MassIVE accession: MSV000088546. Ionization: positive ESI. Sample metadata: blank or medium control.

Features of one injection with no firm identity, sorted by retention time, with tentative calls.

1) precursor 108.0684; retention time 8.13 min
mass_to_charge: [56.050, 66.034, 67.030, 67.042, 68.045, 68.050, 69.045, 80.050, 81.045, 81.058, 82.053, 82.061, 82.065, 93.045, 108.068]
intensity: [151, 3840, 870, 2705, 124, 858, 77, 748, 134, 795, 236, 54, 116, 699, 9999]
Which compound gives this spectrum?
Mass differences fit HCN to 81.058. Low-mass fragments fit 93.045 C5H5N2+, 80.050 C5H6N+, 68.050 C4H6N+, 67.030 C3H3N2+, 66.034 C4H4N+.

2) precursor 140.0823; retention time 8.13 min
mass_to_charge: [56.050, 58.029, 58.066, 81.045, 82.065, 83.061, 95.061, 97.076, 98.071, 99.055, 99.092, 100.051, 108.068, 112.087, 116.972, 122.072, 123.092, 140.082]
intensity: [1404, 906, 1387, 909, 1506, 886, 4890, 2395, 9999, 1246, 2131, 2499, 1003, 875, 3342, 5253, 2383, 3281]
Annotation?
Likely formula C6H9N3O ([M+H]+, ion C6H10N3O+).
Assigned peaks: 140.082 C6H10N3O+ precursor | 122.072 C6H8N3+ (loss of H2O) | 112.087 C5H10N3+ (loss of CO) | 100.051 C3H6N3O+ (loss of C3H4) | 99.055 C4H7N2O+ (loss of C2H3N) | 98.071 C4H8N3+ (loss of C2H2O) | 97.076 C5H9N2+ (loss of HNCO) | 95.061 C5H7N2+ (loss of CH3NO) | 83.061 C4H7N2+ (loss of C2H3NO) | 82.065 C5H8N+ (loss of CH2N2O) | 81.045 C4H5N2+ (loss of C2H5NO) | 58.066 C3H8N+ (loss of C3H2N2O) | 58.029 C2H4NO+ (loss of C4H6N2) | 56.050 C3H6N+ (loss of C3H4N2O)

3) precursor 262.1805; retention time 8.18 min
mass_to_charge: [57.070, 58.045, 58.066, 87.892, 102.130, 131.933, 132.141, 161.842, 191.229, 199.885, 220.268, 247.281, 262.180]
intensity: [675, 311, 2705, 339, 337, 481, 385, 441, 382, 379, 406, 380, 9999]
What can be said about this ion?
Ion formula C16H24NO2+; adduct and structure open.

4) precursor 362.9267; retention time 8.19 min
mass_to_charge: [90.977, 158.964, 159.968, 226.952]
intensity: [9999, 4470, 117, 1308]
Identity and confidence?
Likely salt cluster ion: C5H5O10Na6+.

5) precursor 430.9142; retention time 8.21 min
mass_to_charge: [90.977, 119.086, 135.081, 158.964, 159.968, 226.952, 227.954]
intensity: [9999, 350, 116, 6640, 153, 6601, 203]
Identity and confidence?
Likely salt cluster ion: C6H6O12Na7+.

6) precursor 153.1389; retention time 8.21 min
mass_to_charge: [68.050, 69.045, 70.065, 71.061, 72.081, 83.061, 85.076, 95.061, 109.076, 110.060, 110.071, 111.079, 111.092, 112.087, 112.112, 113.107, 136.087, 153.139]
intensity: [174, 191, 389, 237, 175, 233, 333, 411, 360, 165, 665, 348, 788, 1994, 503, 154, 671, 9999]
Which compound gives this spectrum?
Ion formula C9H17N2+; adduct and structure open.

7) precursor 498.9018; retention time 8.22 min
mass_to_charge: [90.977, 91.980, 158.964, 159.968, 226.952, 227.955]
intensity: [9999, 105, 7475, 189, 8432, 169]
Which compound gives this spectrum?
Likely salt cluster ion: C7H3O10F6Na6+.

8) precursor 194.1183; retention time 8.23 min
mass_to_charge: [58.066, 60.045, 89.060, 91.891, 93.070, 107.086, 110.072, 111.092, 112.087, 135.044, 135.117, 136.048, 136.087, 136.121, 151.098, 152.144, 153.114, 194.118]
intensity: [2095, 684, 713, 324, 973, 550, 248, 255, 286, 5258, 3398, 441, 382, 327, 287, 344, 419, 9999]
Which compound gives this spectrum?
Ion formula probably C11H16NO2+.
Structure candidates, most likely first: 30% (3-carboxyphenyl)methyl-trimethylazanium, C[N+](C)(C)Cc1cccc(C(=O)O)c1 as [M]+ | 17% (4-carboxyphenyl)methyl-trimethylazanium, C[N+](C)(C)Cc1ccc(C(=O)O)cc1 as [M]+ | 7% 1,3-Benzodioxolylbutanamine, CCC(N)Cc1ccc2c(c1)OCO2 as [M+H]+ | 46% something else
Assigned peaks: 194.118 C11H16NO2+ precursor | 135.117 C10H15+ (loss of CHNO2) | 135.044 C8H7O2+ (loss of C3H9N) | 107.086 C8H11+ (loss of C3H5NO2) | 93.070 C7H9+ | 60.045 C2H6NO+ | 58.066 C3H8N+

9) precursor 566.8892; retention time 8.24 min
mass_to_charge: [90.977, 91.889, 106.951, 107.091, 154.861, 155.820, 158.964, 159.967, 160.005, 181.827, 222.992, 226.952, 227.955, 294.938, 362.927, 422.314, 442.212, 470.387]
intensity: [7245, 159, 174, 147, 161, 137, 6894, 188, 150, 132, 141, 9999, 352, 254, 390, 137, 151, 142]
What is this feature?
Likely inorganic or metal-containing ion.

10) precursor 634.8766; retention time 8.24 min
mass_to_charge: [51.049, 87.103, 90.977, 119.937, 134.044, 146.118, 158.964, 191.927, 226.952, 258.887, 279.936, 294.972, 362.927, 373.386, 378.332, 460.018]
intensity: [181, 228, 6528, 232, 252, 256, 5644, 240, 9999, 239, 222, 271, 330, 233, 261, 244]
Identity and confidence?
Likely inorganic or metal-containing ion.

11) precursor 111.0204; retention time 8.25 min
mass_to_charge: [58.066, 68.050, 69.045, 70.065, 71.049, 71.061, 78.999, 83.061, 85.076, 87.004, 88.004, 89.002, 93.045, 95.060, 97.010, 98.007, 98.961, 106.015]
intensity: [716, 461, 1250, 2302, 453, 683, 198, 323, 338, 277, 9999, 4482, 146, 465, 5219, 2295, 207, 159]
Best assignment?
Unknown.

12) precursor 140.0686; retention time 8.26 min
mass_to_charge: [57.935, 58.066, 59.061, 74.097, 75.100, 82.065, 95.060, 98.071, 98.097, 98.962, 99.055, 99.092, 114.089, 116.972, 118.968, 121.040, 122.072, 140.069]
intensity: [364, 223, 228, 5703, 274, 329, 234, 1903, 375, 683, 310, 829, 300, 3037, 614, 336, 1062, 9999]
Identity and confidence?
Low-mass fragments fit 99.055 C4H7N2O+, 98.071 C4H8N3+.

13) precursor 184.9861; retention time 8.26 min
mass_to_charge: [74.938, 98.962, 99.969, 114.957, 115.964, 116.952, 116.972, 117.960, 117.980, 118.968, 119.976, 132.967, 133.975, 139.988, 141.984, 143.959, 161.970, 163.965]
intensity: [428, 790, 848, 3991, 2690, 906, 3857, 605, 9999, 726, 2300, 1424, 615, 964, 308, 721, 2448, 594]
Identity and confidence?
Likely inorganic or metal-containing ion. A better scan would help confirm this.

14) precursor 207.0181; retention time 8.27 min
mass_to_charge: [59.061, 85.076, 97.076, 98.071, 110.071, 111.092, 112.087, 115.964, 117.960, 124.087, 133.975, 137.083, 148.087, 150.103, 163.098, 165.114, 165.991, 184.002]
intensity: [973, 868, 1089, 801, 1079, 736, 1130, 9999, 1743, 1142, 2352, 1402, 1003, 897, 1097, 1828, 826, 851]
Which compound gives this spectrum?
Likely inorganic or metal-containing ion. A better scan would help confirm this.

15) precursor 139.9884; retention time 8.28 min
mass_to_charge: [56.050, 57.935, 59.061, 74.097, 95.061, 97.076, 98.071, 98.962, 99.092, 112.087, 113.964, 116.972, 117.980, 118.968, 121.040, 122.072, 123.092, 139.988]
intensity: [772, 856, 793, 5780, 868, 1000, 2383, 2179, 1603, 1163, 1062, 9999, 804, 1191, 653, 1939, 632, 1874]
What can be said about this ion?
Likely inorganic or metal-containing ion. A better scan would help confirm this.

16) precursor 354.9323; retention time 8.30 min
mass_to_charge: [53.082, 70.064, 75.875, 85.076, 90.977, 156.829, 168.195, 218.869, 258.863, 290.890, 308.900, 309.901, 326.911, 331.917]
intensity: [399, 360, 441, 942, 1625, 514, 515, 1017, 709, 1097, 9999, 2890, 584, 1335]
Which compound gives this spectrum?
Likely inorganic or metal-containing ion.

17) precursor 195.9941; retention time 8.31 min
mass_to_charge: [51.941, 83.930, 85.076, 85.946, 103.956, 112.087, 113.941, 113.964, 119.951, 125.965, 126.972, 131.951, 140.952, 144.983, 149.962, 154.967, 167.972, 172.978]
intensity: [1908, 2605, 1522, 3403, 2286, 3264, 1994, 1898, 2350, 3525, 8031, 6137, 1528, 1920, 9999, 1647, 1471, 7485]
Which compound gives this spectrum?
Likely inorganic or metal-containing ion.

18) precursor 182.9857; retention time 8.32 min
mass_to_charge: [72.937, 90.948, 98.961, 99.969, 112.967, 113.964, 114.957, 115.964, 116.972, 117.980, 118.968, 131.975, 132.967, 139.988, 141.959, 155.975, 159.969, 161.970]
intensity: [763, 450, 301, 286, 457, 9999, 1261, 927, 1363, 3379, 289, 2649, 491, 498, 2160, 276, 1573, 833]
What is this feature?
Likely inorganic or metal-containing ion.

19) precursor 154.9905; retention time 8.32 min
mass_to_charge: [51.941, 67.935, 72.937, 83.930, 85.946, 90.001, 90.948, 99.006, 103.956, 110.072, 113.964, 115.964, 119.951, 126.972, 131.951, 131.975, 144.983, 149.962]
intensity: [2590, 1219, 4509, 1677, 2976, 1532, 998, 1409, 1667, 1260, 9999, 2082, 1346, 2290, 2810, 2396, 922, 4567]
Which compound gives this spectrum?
Likely inorganic or metal-containing ion.

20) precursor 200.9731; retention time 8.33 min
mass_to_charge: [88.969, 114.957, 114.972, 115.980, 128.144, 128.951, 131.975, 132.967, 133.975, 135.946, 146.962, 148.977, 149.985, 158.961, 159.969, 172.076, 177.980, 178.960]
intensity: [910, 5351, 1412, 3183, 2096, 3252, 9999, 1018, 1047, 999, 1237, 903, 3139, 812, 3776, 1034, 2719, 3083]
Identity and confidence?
Likely inorganic or metal-containing ion.

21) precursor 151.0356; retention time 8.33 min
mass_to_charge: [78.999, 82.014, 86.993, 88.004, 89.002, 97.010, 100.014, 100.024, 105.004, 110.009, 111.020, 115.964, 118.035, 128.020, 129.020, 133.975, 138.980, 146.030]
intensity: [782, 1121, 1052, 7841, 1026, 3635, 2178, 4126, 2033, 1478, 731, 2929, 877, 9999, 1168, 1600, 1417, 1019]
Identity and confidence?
Likely magnesium adduct ion: MgC5H7N2O2+. A better scan would help confirm this.

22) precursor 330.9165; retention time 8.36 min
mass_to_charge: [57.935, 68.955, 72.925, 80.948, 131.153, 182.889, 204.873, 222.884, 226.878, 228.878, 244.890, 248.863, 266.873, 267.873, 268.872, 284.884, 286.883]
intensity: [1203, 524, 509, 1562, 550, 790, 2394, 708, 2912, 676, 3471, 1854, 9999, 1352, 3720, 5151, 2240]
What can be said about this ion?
Likely inorganic or metal-containing ion.

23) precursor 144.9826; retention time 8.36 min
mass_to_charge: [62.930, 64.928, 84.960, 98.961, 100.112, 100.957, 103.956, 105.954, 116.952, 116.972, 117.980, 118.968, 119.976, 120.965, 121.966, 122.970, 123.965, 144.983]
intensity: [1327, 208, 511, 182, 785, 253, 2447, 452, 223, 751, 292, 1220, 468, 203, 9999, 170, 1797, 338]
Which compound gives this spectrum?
Likely inorganic or metal-containing ion.

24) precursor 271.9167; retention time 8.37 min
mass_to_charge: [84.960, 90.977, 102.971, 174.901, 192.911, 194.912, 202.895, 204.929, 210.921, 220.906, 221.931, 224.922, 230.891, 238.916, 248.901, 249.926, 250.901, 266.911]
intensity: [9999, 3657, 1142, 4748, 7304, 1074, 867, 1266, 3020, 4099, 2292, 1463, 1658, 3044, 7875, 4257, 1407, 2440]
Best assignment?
Likely inorganic or metal-containing ion.

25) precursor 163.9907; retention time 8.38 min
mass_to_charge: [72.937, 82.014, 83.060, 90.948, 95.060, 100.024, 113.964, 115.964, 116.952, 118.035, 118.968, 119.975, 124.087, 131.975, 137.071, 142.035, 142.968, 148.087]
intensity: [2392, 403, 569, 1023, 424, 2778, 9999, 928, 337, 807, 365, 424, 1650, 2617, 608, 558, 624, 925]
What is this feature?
Likely inorganic or metal-containing ion.
